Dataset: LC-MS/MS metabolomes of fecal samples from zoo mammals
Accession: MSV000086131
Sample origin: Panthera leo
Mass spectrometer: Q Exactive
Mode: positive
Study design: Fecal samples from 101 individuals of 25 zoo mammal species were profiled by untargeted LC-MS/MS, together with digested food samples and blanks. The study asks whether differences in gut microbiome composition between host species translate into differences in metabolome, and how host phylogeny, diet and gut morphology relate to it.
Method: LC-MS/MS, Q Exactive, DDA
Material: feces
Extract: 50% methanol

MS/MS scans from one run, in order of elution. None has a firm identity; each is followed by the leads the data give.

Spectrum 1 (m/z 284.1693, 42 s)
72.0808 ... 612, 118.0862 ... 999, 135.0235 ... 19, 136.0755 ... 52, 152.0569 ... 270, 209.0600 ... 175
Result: Low-mass fragments fit 136.0755 C8H10NO+, 118.0862 C5H12NO2+, 72.0808 C4H10N+. Formula candidates: C11H26NO7+ 0.47. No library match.

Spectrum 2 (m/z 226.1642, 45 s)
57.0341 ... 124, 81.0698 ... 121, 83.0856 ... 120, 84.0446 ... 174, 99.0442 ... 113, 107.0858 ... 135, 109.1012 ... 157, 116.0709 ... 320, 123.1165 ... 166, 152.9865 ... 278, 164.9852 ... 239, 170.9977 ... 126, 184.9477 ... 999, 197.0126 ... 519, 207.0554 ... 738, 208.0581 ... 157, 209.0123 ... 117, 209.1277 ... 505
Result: Low-mass fragments fit 109.1012 C8H13+, 107.0858 C8H11+, 83.0856 C6H11+, 81.0698 C6H9+. Formula: undetermined. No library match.

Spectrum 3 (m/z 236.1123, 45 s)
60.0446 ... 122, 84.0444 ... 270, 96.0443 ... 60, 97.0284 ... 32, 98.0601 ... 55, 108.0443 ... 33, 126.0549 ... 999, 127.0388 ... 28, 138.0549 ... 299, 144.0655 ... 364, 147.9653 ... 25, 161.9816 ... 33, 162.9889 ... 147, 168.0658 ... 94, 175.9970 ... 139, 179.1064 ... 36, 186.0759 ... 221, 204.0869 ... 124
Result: Likely Methyl 2-acetamido-2-deoxy-glucopyranoside, COC1OC(CO)C(O)C(O)C1NC(C)=O or a close isomer (C9H17NO6, [M+H]+).
Candidates for C9H17NO6 [M+H]+, with the chance of each: Methyl 2-acetamido-2-deoxy-glucopyranoside, COC1OC(CO)C(O)C(O)C1NC(C)=O: 29%; COC1OC(CO)C(O)C(NC(C)=O)C1O: 4%; COC1OC(C(O)CO)C(O)C1NC(C)=O: 3%; none of these: 64%
Fragment ions: 60.0446: C2H6NO+; 84.0444: C4H6NO+; 96.0443: C5H6NO+; 98.0601: C5H8NO+; 126.0549: C6H8NO2+; 138.0549: C7H8NO2+ loss of C2H10O4; 144.0655: C6H10NO3+ loss of C3H8O3; 168.0658: C8H10NO3+ loss of CH8O3; 186.0759: C8H12NO4+ loss of CH6O2; 204.0869: C8H14NO5+ loss of CH4O

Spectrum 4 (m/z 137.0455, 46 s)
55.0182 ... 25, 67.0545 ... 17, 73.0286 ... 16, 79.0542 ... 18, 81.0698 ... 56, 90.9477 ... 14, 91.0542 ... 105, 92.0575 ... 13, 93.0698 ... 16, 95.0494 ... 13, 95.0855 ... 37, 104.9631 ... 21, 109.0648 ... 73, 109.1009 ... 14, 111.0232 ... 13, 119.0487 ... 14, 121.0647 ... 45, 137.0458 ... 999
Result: Ion formula C5H5N4O+; adduct and structure open.

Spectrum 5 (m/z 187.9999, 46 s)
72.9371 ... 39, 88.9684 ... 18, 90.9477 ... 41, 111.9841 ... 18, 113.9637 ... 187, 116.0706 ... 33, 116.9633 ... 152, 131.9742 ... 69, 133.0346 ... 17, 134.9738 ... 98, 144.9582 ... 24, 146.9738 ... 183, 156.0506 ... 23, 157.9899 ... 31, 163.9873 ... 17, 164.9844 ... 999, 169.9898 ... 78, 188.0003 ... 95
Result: Likely inorganic or metal-containing ion.

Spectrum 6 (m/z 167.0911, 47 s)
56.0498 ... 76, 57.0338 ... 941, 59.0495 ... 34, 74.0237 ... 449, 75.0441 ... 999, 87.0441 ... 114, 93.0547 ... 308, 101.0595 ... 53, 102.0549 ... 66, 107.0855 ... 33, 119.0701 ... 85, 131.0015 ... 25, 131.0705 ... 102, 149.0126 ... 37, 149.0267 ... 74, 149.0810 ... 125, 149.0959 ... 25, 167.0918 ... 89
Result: Likely Diglycerol, OCC(O)COCC(O)CO (C6H14O5, [M+H]+).
Candidates for C6H14O5 [M+H]+, with the chance of each: Diglycerol, OCC(O)COCC(O)CO: 75%; none of these: 25%
Fragment ions: 57.0338: C3H5O+; 75.0441: C3H7O2+ loss of C3H8O3; 87.0441: C4H7O2+ loss of C2H8O3; 93.0547: C3H9O3+ loss of C3H6O2; 101.0595: C5H9O2+ loss of CH6O3; 119.0701: C5H11O3+ loss of CH4O2; 131.0705: C6H11O3+ loss of 2 H2O; 149.0810: C6H13O4+ loss of H2O; 167.0918: C6H15O5+ (precursor)

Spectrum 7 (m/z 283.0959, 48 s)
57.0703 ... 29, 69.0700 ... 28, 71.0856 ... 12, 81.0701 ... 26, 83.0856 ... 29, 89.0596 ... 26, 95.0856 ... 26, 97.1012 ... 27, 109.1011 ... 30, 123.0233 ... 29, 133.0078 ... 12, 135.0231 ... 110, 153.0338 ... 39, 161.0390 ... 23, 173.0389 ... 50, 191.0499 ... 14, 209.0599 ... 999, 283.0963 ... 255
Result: Best ion formula, uncertain: C17H15O4+. The call may need more than this one scan.
Fragment ions: 209.0599: C14H9O2+ loss of C3H6O2; 283.0963: C17H15O4+ (precursor)

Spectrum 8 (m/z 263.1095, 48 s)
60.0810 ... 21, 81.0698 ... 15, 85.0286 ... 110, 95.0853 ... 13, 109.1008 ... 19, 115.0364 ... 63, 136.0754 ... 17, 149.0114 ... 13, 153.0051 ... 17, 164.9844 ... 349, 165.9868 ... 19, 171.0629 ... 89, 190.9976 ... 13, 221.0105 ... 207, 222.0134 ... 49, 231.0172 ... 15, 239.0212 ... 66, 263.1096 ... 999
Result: Likely formula C9H20O7 ([M+Na]+, ion C9H20NaO7+).

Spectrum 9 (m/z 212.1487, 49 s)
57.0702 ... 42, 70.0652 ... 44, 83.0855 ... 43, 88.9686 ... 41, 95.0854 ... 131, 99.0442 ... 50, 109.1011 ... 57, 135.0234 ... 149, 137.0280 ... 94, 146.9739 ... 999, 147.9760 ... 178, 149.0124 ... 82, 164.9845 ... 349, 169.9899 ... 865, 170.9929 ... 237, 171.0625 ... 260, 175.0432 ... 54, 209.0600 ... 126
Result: Best ion formula, uncertain: C8H22NO5+. This ion alone may not settle the call. Some main peaks are unassigned, so the spectrum may be mixed.

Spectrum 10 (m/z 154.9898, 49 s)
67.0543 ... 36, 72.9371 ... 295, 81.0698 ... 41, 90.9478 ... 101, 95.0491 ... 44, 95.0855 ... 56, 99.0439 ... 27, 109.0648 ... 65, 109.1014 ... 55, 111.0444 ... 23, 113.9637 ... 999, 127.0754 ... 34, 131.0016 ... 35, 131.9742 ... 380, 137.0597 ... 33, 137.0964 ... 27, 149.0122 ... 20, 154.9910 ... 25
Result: Likely inorganic or metal-containing ion.

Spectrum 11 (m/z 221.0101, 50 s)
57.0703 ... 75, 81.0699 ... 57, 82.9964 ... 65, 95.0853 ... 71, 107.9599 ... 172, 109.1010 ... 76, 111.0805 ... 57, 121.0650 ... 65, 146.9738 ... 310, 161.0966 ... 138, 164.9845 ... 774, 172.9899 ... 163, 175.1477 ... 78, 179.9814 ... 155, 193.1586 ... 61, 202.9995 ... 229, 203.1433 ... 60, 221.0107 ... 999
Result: Probably not a sample metabolite as such: iron adduct ion, FeC6H13O5+.

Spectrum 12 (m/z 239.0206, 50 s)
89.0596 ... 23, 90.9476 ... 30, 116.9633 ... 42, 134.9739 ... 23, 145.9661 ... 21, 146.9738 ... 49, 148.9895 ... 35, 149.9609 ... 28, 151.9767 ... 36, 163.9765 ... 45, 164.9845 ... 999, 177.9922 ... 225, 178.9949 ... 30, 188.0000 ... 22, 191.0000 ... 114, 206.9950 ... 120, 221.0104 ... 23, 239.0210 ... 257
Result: Probably not a sample metabolite as such: iron adduct ion, FeC6H15O6+.

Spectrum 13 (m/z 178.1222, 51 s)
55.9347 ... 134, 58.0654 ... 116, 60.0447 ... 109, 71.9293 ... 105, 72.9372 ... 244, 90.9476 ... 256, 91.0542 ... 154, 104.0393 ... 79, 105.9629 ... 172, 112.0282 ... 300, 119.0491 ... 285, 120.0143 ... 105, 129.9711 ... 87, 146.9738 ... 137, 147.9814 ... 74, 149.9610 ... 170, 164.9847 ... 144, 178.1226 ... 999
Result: Best ion formula, uncertain: C11H16NO+. Some main peaks are unassigned, so the spectrum may be mixed.

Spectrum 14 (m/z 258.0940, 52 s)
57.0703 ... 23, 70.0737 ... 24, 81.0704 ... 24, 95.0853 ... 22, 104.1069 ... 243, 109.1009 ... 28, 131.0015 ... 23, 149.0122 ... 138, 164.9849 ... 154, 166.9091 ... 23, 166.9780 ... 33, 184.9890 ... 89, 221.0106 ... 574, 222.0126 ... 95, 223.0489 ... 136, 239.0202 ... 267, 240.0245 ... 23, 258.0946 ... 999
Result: Ion formula C9H17NNaO6+; adduct and structure open. This ion alone may not settle the call. Some main peaks are unassigned, so the spectrum may be mixed.

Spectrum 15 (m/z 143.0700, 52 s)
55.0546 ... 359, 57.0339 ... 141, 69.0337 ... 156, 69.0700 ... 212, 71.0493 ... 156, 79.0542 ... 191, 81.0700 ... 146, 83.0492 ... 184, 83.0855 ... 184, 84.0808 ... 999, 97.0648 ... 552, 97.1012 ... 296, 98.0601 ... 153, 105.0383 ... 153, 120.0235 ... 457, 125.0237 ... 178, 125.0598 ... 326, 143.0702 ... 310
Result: Precursor loses H2O to 125.0598, CH2O2 to 97.0648, CH2O2 + H2O to 79.0542, C2H2O3 to 69.0700. Low-mass fragments fit 125.0598 C7H9O2+, 98.0601 C5H8NO+, 97.0648 C6H9O+, 83.0855 C6H11+, 83.0492 C5H7O+, 81.0700 C6H9+, 79.0542 C6H7+, 71.0493 C4H7O+, 69.0700 C5H9+, 69.0337 C4H5O+, 57.0339 C3H5O+, 55.0546 C4H7+. Formula: undetermined. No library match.

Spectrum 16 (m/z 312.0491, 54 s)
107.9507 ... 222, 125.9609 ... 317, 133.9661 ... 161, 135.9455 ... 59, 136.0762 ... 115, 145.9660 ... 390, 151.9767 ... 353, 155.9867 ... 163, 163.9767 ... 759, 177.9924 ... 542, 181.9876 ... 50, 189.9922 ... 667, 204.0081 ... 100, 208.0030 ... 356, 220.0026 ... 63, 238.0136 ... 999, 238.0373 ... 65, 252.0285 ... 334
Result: Probably not a sample metabolite as such: iron adduct ion, FeC9H20O8+.

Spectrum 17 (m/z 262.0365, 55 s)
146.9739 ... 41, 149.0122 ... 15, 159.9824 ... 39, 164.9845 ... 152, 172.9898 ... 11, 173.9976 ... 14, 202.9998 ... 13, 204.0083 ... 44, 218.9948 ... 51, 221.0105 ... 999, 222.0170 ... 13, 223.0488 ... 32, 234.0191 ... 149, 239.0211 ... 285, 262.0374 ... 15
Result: Best ion formula, uncertain: C9H12NO6S+. This scan alone may not settle the call.
Fragment ions: 146.9739: C4H3O4S+; 164.9845: C4H5O5S+ loss of C5H7NO; 218.9948: C7H7O6S+ loss of C2H5N; 221.0105: C7H9O6S+ loss of C2H3N; 234.0191: C8H10O6S+•; 262.0374: C9H12NO6S+ (precursor)

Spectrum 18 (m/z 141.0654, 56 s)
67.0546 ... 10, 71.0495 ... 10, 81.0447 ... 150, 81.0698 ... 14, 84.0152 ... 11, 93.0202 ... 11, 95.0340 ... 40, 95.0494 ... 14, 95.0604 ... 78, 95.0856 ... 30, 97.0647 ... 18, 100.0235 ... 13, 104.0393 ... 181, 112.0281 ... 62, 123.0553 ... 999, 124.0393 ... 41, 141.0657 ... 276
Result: Tentatively imidazole propionate, O=C(O)CCc1c[nH]cn1 (C6H8N2O2, [M+H]+).
Candidates for C6H8N2O2 [M+H]+, with the chance of each: imidazole propionate, O=C(O)CCc1c[nH]cn1: 60%; 2-(1,2-dihydropyrazin-2-yl)acetic acid, O=C(O)CC1C=NC=CN1: 10%; 2-(1,2-dihydropyrimidin-2-yl)acetic acid, O=C(O)CC1N=CC=CN1: 5%; none of these: 25%
Fragment ions: 81.0447: C4H5N2+ loss of C2H4O2; 95.0604: C5H7N2+ loss of CH2O2; 123.0553: C6H7N2O+ loss of H2O; 124.0393: C6H6NO2+ loss of NH3; 141.0657: C6H9N2O2+ (precursor)

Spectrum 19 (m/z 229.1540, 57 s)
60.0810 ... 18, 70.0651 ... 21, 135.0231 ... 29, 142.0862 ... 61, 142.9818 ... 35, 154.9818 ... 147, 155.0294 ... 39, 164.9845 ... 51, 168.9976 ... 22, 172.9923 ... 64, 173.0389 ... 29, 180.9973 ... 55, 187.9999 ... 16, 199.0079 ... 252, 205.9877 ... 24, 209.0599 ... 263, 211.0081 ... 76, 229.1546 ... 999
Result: Ion formula C11H21N2O3+; adduct and structure open. This scan alone may not settle the call.

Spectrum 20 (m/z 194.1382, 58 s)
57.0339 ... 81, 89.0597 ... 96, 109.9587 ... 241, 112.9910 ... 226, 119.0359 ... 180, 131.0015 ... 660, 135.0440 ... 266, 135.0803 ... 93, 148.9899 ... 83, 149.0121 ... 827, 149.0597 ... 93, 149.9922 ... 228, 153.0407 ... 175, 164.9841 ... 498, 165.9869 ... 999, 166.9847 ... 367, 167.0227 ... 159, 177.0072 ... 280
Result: Best ion formula, uncertain: C8H20NO4+. This scan alone may not settle the call. Some main peaks are unassigned, so the spectrum may be mixed.

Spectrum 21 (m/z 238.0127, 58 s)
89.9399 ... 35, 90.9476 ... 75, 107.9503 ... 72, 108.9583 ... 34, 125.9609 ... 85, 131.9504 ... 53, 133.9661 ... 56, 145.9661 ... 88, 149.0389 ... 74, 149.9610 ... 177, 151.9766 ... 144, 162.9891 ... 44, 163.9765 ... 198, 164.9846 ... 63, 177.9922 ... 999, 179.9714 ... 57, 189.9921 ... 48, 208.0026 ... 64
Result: Likely inorganic or metal-containing ion.

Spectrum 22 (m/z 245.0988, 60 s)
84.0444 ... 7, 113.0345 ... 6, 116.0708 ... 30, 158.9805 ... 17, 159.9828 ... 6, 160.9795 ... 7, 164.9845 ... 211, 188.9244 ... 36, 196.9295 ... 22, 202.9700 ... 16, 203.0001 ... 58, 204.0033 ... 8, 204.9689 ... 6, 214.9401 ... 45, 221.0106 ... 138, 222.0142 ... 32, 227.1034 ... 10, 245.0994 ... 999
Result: Best ion formula, uncertain: C9H18NaO6+. This ion alone may not settle the call.

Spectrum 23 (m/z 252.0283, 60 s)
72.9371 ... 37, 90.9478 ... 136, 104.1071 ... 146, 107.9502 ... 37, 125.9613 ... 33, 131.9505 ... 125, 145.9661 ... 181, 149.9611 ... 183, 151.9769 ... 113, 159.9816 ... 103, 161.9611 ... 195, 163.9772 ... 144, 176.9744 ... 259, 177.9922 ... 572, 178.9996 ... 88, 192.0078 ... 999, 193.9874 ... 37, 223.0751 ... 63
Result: Probably not a sample metabolite as such: iron adduct ion, FeC7H16O6+.

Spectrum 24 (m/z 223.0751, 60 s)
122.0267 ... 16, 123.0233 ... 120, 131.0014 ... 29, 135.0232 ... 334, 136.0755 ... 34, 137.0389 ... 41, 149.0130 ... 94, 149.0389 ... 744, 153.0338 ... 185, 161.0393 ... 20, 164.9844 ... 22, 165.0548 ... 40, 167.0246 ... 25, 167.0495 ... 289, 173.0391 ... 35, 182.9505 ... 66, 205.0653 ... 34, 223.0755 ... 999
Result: Best ion formula, uncertain: C10H16NaO2S+. This ion alone may not settle the call.
Fragment ions: 123.0233: C5H8NaS+; 135.0232: C6H8NaS+ loss of C4H8O2; 137.0389: C6H10NaS+ loss of C4H6O2; 149.0389: C7H10NaS+ loss of C3H6O2; 153.0338: C6H10NaOS+ loss of C4H6O; 167.0495: C7H12NaOS+ loss of C3H4O; 205.0653: C10H14NaOS+ loss of H2O; 223.0755: C10H16NaO2S+ (precursor)

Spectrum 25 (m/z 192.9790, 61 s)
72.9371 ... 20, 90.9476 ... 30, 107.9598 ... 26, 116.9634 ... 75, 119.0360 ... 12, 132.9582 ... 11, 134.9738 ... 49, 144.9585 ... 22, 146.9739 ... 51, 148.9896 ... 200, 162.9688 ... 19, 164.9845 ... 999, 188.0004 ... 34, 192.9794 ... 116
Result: Likely inorganic or metal-containing ion.
